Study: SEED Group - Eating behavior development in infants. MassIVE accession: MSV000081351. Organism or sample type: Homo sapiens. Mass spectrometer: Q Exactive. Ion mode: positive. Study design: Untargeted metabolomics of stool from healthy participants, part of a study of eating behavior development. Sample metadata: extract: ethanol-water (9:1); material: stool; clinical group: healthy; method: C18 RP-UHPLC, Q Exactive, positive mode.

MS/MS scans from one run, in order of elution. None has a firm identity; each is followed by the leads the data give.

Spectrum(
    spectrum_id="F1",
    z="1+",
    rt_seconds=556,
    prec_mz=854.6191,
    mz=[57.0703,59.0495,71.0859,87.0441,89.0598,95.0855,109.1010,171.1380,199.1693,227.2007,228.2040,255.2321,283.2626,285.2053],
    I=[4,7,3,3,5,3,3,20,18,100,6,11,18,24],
    assignment=["C4H9+","C3H7O+","","","C4H9O2+","","","C10H19O2+","C12H23O2+","C14H27O2+","","C16H31O2+","C18H35O2+","C16H29O4+"]
)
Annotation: Ion formula probably C44H88NO14+. Confidence 0.68.

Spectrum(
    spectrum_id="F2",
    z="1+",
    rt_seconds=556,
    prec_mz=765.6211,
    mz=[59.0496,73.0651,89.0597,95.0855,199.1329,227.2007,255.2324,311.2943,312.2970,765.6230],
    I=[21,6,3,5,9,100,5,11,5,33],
    assignment=["C3H7O+","C4H9O+","","C7H11+","C11H19O3+","C14H27O2+","C16H31O2+","C20H39O2+","","C44H86NaO8+ precursor"]
)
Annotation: Ion formula probably C44H86NaO8+. Another ion of the same compound would help confirm this. Confidence 0.64.

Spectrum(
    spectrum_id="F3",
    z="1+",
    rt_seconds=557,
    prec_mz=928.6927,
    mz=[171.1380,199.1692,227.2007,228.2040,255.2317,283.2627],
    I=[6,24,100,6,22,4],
    assignment=["C10H19O2+","C12H23O2+","C14H27O2+","","C16H31O2+","C18H35O2+"]
)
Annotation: Tentatively CCCCCCCCCCCC(=O)OCCOCCOCCOCCOCCOCCOCCOCCOCCOCCOCCOCCOC(=O)CCCCCCCCCCC or a related isomer (C48H94O15, [M+NH4]+). Class: Glycerolipids. Confidence 0.54.
Chance of each structure for C48H94O15 [M+NH4]+: CCCCCCCCCCCC(=O)OCCOCCOCCOCCOCCOCCOCCOCCOCCOCCOCCOCCOC(=O)CCCCCCCCCCC (54%) | CCCCCCCCCCCCCC(=O)OCCOCCOCCOCCOCCOCCOCCOCCOCCOCCOCCOCCOC(=O)CCCCCCCCC (in silico) (5%) | not listed (41%)

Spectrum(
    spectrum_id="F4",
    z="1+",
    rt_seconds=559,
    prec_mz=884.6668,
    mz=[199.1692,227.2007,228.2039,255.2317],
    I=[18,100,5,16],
    assignment=["C12H23O2+","C14H27O2+","","C16H31O2+"]
)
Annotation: C46H94NO14+; most likely C46H90O14 as [M+NH4]+. No structure assigned. Confidence 0.95.
Chance of each structure for C46H90O14 [M+NH4]+: CCCCCCCCCCCC(=O)OCCOCCOCCOCCOCCOCCOCCOCCOCCOCCOCCOC(=O)CCCCCCCCCCC (30%) | CCCCCCCCCCCCCC(=O)OCCOCCOCCOCCOCCOCCOCCOCCOCCOCCOCCOC(=O)CCCCCCCCC (in silico) (8%) | not listed (62%)

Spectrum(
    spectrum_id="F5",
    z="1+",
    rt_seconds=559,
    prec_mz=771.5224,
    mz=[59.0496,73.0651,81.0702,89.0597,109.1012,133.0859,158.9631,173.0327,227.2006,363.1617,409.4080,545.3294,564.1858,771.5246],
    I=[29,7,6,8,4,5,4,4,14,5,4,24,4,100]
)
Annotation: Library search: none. Formula: undetermined. Small ions: 109.1012 C8H13+, 89.0597 C4H9O2+, 81.0702 C6H9+, 73.0651 C4H9O+, 59.0496 C3H7O+.

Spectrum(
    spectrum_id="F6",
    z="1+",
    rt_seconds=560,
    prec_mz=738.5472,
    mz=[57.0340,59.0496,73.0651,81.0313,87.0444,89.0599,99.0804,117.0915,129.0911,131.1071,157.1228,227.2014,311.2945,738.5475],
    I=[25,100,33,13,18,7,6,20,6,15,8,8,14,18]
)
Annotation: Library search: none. Candidate ion formulas, none certain: C42H76NO9+ 0.16; C40H77NNaO9+ 0.14. Small ions: 157.1228 C9H17O2+, 131.1071 C7H15O2+, 129.0911 C7H13O2+, 117.0915 C6H13O2+, 89.0599 C4H9O2+, 87.0444 C4H7O2+, 73.0651 C4H9O+, 59.0496 C3H7O+, 57.0340 C3H5O+.

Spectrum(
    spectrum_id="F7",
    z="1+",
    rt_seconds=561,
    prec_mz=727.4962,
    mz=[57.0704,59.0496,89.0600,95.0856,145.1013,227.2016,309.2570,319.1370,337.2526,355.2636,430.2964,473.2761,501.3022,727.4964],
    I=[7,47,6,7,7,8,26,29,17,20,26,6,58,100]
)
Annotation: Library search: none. Formula: undetermined. Small ions: 145.1013 C11H13+, 95.0856 C7H11+, 89.0600 C4H9O2+, 59.0496 C3H7O+, 57.0704 C4H9+.

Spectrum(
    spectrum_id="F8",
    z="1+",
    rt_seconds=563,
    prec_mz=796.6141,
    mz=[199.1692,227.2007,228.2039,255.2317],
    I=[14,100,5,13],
    assignment=["C12H23O2+","C14H27O2+","","C16H31O2+"]
)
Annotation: Tentatively CCCCCCCCCCCC(=O)OCCOCCOCCOCCOCCOCCOCCOCCOCCOC(=O)CCCCCCCCCCC or a related isomer (C42H82O12, [M+NH4]+). Confidence 0.59.
Chance of each structure for C42H82O12 [M+NH4]+: CCCCCCCCCCCC(=O)OCCOCCOCCOCCOCCOCCOCCOCCOCCOC(=O)CCCCCCCCCCC (59%) | CCCCCCCCCCCCCC(=O)OCCOCCOCCOCCOCCOCCOCCOCCOCCOC(=O)CCCCCCCCC (in silico) (3%) | not listed (38%)

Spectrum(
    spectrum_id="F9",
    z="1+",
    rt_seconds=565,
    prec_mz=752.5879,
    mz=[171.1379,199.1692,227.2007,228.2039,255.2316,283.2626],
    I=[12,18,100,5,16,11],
    assignment=["C10H19O2+","C12H23O2+","C14H27O2+","","C16H31O2+","C18H35O2+"]
)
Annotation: Tentatively CCCCCCCCCCCC(=O)OCCOCCOCCOCCOCCOCCOCCOCCOC(=O)CCCCCCCCCCC or a related isomer (C40H78O11, [M+NH4]+). Class: Glycerolipids. Confidence 0.52.
Chance of each structure for C40H78O11 [M+NH4]+: CCCCCCCCCCCC(=O)OCCOCCOCCOCCOCCOCCOCCOCCOC(=O)CCCCCCCCCCC (52%) | CCCCCCCCCCCCCC(=O)OCCOCCOCCOCCOCCOCCOCCOCCOC(=O)CCCCCCCCC (in silico) (6%) | not listed (42%)

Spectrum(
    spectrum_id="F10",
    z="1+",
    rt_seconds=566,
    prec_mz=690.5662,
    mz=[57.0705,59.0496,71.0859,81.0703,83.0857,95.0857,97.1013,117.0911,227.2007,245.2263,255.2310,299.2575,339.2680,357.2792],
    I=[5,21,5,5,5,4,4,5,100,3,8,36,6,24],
    assignment=["C4H9+","C3H7O+","C5H11+","C6H9+","C6H11+","","C7H13+","C6H13O2+","C14H27O2+","","C16H31O2+","C18H35O3+","C24H35O+","C24H37O2+"]
)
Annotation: Likely CCCCCCCCC=CCCCCCCCC(=O)OC1CCC2(C)C(C1)CC(O)C1C2CC(O)C2(C)C(C(C)CCC(=O)O)CCC12 or a close isomer (C42H72O6, [M+NH4]+). Class: Steroids and steroid derivatives. A better scan would help confirm this. Confidence 0.88.
Chance of each structure for C42H72O6 [M+NH4]+: CCCCCCCCC=CCCCCCCCC(=O)OC1CCC2(C)C(C1)CC(O)C1C2CC(O)C2(C)C(C(C)CCC(=O)O)CCC12 (22%) | not listed (78%)

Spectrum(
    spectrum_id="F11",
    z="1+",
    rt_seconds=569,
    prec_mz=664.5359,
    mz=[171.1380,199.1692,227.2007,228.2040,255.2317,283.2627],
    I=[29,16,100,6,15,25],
    assignment=["C10H19O2+","C12H23O2+","C14H27O2+","","C16H31O2+","C18H35O2+"]
)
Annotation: Tentatively CCCCCCCCCCCCCCCC(=O)OCCOCCOCCOCCOCCOCCOC(=O)CCCCCCC or a related isomer (C36H70O9, [M+NH4]+). Class: Fatty Acyls. Confidence 0.52.
Chance of each structure for C36H70O9 [M+NH4]+: CCCCCCCCCCCCCCCC(=O)OCCOCCOCCOCCOCCOCCOC(=O)CCCCCCC (29%) | CCCCCCCCCCCC(=O)OCCOCCOCCOCCOCCOCCOC(=O)CCCCCCCCCCC (28%) | CCCCCCCCCCCCCC(=O)OCCOCCOCCOCCOCCOCCOC(=O)CCCCCCCCC (in silico) (4%) | not listed (39%)

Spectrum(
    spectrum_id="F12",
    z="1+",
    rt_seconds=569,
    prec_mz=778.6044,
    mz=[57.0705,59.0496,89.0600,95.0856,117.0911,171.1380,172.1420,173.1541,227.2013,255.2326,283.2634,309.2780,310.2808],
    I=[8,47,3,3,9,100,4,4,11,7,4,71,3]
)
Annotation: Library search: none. Formula: undetermined. Small ions: 117.0911 C6H13O2+, 59.0496 C3H7O+, 57.0705 C4H9+.
